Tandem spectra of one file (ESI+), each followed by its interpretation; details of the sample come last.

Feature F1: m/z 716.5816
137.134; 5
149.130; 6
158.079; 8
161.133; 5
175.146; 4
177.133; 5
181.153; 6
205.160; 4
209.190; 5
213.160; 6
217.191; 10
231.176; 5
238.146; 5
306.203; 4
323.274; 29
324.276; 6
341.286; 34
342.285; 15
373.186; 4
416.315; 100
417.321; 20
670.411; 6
Best ion formula, uncertain: C44H78NO6+. A better scan would help confirm this. Eluted at 15.5 min.
Assigned peaks: 161.133 C12H17+ | 209.190 C14H25O+ | 416.315 C26H42NO3+

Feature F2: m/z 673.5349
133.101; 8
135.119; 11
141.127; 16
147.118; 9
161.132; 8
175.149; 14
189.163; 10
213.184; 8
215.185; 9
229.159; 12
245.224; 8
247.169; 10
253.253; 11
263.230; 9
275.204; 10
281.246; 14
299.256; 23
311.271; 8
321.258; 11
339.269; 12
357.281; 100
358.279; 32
Composition C42H73O6+; not identified further. A better scan would help confirm this. Eluted at 15.5 min.

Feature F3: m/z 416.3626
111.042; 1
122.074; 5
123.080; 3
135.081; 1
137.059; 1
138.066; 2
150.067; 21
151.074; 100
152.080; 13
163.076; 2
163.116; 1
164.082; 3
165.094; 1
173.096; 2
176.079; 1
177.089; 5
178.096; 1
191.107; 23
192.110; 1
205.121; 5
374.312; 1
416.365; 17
Tentative formulas, best first: C24H51NO2P+, score 0.14. Eluted at 15.8 min.

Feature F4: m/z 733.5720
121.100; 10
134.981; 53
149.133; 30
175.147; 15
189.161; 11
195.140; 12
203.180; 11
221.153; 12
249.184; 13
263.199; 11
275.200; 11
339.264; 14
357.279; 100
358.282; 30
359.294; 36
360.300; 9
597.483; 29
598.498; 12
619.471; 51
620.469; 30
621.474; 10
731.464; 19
Best ion formula, uncertain: C48H77O5+. Eluted at 15.8 min.
Chance of each structure: CCC=CCC=CCC=CCC=CCC=CCCCCCCCC(=O)OC1CCC2(C)C(CCC3C2CC(O)C2(C)C(C(C)CCC(=O)O)CCC32)C1 as [M+H]+ 18% | CC(CCC(=O)OC1CCC2(C)C(C1)CC(O)C1C2CCC2(C)C(C(C)CCC(=O)O)CCC12)C1CCC2C3C(O)CC4CCCCC4(C)C3CCC12C as [M+H-H2O]+ 6% | CCC=CCC=CCC=CCC=CCC=CCCCCCCCC(=O)OC1CCC2(C)C(C1)CC(O)C1C2CCC2(C)C(C(C)CCC(=O)O)CCC12 as [M+H]+ (in silico) 3% | CC(CCC(=O)O)C1CCC2C3CCC4CC(OC(=O)CCC(C)C5CCC6C7CCC8CC(O)CCC8(C)C7CC(O)C56C)CCC4(C)C3CCC12C as [M+H-H2O]+ 3% | other 70%
Assigned peaks: 121.100 C9H13+ | 175.147 C13H19+ | 203.180 C15H23+ | 221.153 C14H21O2+ | 249.184 C16H25O2+ | 263.199 C17H27O2+ | 275.200 C18H27O2+ | 357.279 C24H37O2+ | 359.294 C24H39O2+ | 619.471 C41H63O4+

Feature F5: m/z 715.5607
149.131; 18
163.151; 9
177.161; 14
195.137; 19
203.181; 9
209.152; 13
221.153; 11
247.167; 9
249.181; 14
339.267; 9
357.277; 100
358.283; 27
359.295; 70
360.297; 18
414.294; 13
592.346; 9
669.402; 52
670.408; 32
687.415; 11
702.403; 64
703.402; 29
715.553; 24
Best ion formula, uncertain: C48H75O4+. Another ion of the same compound would help confirm this. Eluted at 15.8 min.

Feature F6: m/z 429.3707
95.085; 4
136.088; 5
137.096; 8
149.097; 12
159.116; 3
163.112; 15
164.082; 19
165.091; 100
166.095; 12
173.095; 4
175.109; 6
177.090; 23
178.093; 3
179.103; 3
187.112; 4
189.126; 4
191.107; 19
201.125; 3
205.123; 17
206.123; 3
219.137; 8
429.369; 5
Likely formula C29H48O2 ([M+H]+, ion C29H49O2+). Likely class: Prenol lipids. Eluted at 16.3 min.
Chance of each structure for C29H48O2 [M+H]+: C=C(C)CCCC(C)CCCC(C)CCCC1(C)CCc2c(C)c(O)c(C)c(C)c2O1 30% | C=C(C)C(CCC(C)CCCC(C)C)CCC1(C)CCc2c(C)c(O)c(C)c(C)c2O1 3% | other 67%
Assigned peaks: 137.096 C9H13O+ | 163.112 C11H15O+ | 164.082 C10H12O2+• | 165.091 C10H13O2+ | 173.095 C12H13O+ | 177.090 C11H13O2+ | 189.126 C13H17O+ | 191.107 C12H15O2+ | 219.137 C14H19O2+ | 429.369 C29H49O2+ precursor

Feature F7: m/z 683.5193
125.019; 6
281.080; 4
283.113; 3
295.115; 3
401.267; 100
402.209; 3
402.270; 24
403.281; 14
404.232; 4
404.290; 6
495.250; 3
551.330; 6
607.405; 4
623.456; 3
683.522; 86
Likely formula C41H72O6 ([M+Na]+, ion C41H72NaO6+). A better scan would help confirm this. Eluted at 16.9 min.

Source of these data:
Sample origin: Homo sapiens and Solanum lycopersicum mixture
Mass spectrometer: maXis
Preparation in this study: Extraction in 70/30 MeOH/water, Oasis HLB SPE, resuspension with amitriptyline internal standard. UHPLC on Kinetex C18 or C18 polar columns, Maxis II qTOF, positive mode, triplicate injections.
Run details: extract: 70/30 methanol/water, SPE Oasis HLB; serum percent: 20; material: mixture of human serum (NIST SRM 1950), human fecal extracts and tomato seedling extract
Study: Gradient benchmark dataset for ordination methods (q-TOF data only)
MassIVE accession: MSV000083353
